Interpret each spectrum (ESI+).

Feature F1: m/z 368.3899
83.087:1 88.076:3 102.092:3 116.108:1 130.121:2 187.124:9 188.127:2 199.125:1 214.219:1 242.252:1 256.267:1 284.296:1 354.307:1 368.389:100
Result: Ion C24H50NO+, likely [M+H]+ of C24H49NO; structure open. Observed at 10.8 min.

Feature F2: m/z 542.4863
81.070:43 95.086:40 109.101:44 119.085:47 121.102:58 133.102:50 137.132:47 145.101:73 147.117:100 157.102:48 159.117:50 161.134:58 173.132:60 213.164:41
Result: By mass alone: 159.117 C12H15+, 157.102 C12H13+, 145.101 C11H13+, 133.102 C10H13+, 121.102 C9H13+, 109.101 C8H13+, 95.086 C7H11+, 81.070 C6H9+. Formula: undetermined. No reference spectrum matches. Observed at 10.8 min.

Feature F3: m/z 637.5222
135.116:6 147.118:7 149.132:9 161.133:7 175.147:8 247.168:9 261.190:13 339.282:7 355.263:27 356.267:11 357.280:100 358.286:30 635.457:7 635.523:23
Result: [M+H-H2O]+ of C42H70O5; a weak lead is CCCCCC=CCC=CCCCCCCCC(=O)OC1CCC2(C)C(CCC3C2CC(O)C2(C)C(C(C)CCC(=O)O)CCC32)C1 or something close to it. Observed at 10.9 min.
Ranked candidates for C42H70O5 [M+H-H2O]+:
  CCCCCC=CCC=CCCCCCCCC(=O)OC1CCC2(C)C(CCC3C2CC(O)C2(C)C(C(C)CCC(=O)O)CCC32)C1: 56%
  not listed: 44%
Annotated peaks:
  357.280 = C24H37O2+
  355.263 = C24H35O2+
  247.168 = C16H23O2+
  175.147 = C13H19+
  161.133 = C12H17+
  149.132 = C11H17+
  147.118 = C11H15+
  135.116 = C10H15+

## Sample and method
Source: Homo sapiens
MS platform: maXis
Preparation in this study: Standard methanol extraction of feces; C18 reversed-phase UHPLC; Bruker maXis Impact Q-TOF, positive mode LC-MS/MS.
Study design: Untargeted LC-MS/MS metabolomics of human fecal samples extracted with methanol.
Method: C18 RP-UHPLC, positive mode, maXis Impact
Extract: methanol
Material: feces
Dataset: DDW fecal samples
Accession: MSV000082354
